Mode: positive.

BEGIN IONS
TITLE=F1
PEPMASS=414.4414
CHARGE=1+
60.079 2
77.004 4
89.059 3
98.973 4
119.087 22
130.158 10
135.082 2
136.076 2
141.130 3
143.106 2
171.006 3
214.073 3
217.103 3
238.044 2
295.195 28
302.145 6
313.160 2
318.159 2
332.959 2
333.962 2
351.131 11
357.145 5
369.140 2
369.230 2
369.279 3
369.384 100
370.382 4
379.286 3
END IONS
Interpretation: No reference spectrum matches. Formula: undetermined. Precursor loses C2H7N to 369.384. Retention 15.3 min.

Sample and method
Organism or sample type: Mus musculus
Instrument: 6545 Q-TOF LC/MS
Latitude and longitude as deposited: 40.00 N, 83.02 W
Treatment: LPS ARDS plus IL4 engineered EVs
Extract: chloroform-methanol-water (1:3:1)
Health: ARDS model
Material: bronchoalveolar lavage fluid
Study: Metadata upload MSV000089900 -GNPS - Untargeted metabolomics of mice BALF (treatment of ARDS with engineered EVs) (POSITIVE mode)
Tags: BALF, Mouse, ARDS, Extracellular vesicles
